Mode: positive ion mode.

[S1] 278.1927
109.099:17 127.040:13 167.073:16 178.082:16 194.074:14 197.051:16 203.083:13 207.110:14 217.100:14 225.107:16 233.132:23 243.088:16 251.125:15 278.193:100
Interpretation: Ion formula probably C20H24N+. Some main peaks are unassigned, so the spectrum may be mixed. Retention 70 s.

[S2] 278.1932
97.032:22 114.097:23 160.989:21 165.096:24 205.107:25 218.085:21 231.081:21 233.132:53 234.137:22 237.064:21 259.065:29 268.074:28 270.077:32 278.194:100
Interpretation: Ion formula probably C20H24N+. This scan alone may not settle the call. Some main peaks are unassigned, so the spectrum may be mixed. Retention 65 s.

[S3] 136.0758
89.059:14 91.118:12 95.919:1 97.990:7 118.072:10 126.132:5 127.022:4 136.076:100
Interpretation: Ion formula probably C8H10NO+. This scan alone may not settle the call. Retention 57 s.

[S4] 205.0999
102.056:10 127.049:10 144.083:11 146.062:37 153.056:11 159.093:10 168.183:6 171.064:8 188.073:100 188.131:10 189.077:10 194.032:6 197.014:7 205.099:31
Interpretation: Tentatively 2-(1H-indol-3-ylmethylamino)acetic acid, O=C(O)CNCc1c[nH]c2ccccc12 (C11H12N2O2, [M+H]+). Retention 53 s.
Structure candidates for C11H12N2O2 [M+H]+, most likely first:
2-(1H-indol-3-ylmethylamino)acetic acid, O=C(O)CNCc1c[nH]c2ccccc12 (54%)
Tryptophan, NC(Cc1c[nH]c2ccccc12)C(=O)O (17%)
other (29%)
Peaks:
102.056 = C4H8NO2+
144.083 = C10H10N+ (CH3NO2 lost)
146.062 = C9H8NO+ (C2H5NO lost)
159.093 = C10H11N2+ (CH2O2 lost)
188.073 = C11H10NO2+ (NH3 lost)
205.099 = precursor

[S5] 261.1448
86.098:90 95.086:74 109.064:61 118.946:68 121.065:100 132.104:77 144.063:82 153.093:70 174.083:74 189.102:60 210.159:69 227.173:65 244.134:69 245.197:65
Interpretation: Fragments with one fitting formula: 132.104 C6H14NO2+, 86.098 C5H12N+. Formula: undetermined. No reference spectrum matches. Retention 70 s.

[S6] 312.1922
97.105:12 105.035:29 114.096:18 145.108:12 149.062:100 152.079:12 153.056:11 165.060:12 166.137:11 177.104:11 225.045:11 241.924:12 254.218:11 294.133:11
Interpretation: Ranked ion formulas (unconfirmed): C15H26N3O4+ (score 0.30, explains 50%). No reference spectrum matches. Retention 69 s.

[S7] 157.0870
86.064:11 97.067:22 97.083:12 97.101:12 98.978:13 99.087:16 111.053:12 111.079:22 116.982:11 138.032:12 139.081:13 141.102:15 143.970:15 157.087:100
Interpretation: Ion formula probably C8H13O3+. Retention 60 s.

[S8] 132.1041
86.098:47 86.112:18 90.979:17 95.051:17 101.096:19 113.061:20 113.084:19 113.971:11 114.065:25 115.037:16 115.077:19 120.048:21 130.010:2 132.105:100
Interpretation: Ion formula C6H14NO2+; adduct and structure open. This scan alone may not settle the call. Retention 56 s.

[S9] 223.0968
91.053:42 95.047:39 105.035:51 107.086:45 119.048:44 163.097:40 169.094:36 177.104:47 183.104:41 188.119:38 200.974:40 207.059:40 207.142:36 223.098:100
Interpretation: Ion formula probably C12H15O4+. This scan alone may not settle the call. Some main peaks are unassigned, so the spectrum may be mixed. Retention 68 s.

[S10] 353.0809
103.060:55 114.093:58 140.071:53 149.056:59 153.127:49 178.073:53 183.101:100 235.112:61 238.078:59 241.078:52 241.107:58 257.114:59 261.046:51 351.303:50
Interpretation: Ranked ion formulas (unconfirmed): C15H17N2O6S+ (score 0.09, explains 86%). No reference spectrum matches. Retention 61 s.

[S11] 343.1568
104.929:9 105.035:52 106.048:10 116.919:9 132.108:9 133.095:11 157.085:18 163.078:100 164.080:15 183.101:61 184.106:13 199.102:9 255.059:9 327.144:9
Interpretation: Tentatively Di(propylene glycol) dibenzoate, CC(COCC(C)OC(=O)c1ccccc1)OC(=O)c1ccccc1 or a related isomer (C20H22O5, [M+H]+). Retention 51 s.
Structure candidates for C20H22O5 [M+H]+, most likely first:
Di(propylene glycol) dibenzoate, CC(COCC(C)OC(=O)c1ccccc1)OC(=O)c1ccccc1 (43%)
2-(2-benzoyloxypropoxy)propyl benzoate, CC(COC(=O)c1ccccc1)OCC(C)OC(=O)c1ccccc1 (19%)
3-(3-benzoyloxypropoxy)propyl benzoate, O=C(OCCCOCCCOC(=O)c1ccccc1)c1ccccc1 (9%)
3-(2-benzoyloxypropoxy)propyl benzoate, CC(COCCCOC(=O)c1ccccc1)OC(=O)c1ccccc1 (3%)
other (26%)
Peaks:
105.035 = C7H5O+
163.078 = C10H11O2+
183.101 = C10H15O3+

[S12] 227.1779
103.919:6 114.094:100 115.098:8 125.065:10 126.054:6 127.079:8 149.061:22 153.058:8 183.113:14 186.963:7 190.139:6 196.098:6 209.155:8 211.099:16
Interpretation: Ion formula C12H23N2O2+; adduct and structure open. This scan alone may not settle the call. Some main peaks are unassigned, so the spectrum may be mixed. Retention 58 s.

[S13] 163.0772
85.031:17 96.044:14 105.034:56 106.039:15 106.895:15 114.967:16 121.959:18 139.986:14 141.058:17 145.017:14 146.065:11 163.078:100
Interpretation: Ion formula probably C10H11O2+. This scan alone may not settle the call. Retention 59 s.

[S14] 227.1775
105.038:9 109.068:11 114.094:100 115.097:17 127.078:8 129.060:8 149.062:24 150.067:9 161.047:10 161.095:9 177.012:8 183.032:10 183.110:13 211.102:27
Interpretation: Ion formula C12H23N2O2+; adduct and structure open. This scan alone may not settle the call. Retention 60 s.
Peaks:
114.094 = C6H12NO+
127.078 = C7H11O2+

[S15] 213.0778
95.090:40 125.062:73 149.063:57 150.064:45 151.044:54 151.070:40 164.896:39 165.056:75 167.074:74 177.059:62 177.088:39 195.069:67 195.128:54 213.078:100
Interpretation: Ion formula probably C10H13O5+. Some main peaks are unassigned, so the spectrum may be mixed. Retention 64 s.

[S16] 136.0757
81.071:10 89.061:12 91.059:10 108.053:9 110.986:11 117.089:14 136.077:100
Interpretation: Ion formula probably C8H10NO+. This scan alone may not settle the call. Retention 56 s.

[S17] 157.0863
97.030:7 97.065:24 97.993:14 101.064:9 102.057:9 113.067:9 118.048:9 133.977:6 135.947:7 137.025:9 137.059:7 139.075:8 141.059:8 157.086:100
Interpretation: Ion formula C8H13O3+; adduct and structure open. This scan alone may not settle the call. Retention 48 s.

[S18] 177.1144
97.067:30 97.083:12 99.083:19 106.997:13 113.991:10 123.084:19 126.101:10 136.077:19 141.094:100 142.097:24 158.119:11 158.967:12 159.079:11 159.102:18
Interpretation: Ion formula probably C8H17O4+. Retention 54 s.

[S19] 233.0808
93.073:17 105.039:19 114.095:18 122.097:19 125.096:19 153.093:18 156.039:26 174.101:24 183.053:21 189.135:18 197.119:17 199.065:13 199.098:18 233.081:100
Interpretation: Ion formula probably C11H14NaO4+. This scan alone may not settle the call. Retention 53 s.

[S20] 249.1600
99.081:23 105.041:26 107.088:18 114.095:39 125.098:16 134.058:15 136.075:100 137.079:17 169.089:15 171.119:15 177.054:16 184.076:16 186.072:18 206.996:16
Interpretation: Ion formula C12H22N2NaO2+; adduct and structure open. This ion alone may not settle the call. Retention 59 s.

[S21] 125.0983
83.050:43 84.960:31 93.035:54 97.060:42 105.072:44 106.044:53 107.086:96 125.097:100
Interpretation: Ion formula C8H13O+; adduct and structure open. This scan alone may not settle the call. Retention 60 s.

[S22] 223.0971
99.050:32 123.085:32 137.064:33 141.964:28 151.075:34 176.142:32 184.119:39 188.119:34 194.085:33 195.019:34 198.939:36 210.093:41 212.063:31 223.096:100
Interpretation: Ion formula probably C12H15O4+. This scan alone may not settle the call. Some main peaks are unassigned, so the spectrum may be mixed. Retention 70 s.

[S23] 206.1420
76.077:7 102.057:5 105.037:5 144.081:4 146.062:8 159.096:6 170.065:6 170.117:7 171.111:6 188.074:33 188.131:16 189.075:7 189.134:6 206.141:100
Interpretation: Precursor loses H2O to 188.131. Fragments with one fitting formula: 102.057 C4H8NO2+, 76.077 C3H10NO+. Formula: undetermined. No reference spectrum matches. Retention 49 s.

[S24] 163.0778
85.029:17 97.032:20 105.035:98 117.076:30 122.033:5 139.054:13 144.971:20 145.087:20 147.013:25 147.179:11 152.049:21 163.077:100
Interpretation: Ion formula probably C10H11O2+. This scan alone may not settle the call. Retention 58 s.

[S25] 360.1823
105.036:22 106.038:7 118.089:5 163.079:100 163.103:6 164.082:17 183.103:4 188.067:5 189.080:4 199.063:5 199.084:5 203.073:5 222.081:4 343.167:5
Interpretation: Ion formula probably C20H26NO5+. Some main peaks are unassigned, so the spectrum may be mixed. Retention 56 s.

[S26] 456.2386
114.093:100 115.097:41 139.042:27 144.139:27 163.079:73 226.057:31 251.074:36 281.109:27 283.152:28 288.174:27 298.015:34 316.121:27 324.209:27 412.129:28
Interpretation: Formula: undetermined. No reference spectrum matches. Retention 66 s.

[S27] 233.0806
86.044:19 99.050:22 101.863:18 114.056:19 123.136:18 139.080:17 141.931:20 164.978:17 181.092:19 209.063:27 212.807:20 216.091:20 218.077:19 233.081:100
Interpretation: Ion formula probably C11H14NaO4+. This scan alone may not settle the call. Some main peaks are unassigned, so the spectrum may be mixed. Retention 57 s.

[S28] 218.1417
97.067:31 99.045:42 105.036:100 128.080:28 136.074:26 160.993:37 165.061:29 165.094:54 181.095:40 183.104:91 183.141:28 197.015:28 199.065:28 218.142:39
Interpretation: Ion formula probably C10H20NO4+. Some main peaks are unassigned, so the spectrum may be mixed. Retention 69 s.

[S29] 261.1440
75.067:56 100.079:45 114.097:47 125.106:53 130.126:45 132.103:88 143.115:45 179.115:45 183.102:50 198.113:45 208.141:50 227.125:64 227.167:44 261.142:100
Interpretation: Formula: undetermined. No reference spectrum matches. Retention 62 s.

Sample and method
Organism or sample type: Homo sapiens
Instrument: maXis
Preparation in this study: Swab samples, reversed-phase C18 column, positive ion mode LC-MS on a maXis qTOF instrument.
Material: skin swab, head
Method: C18 column, positive mode, maXis
Dataset: Surferbiome Morocco
Tags: surferbiome, americangut
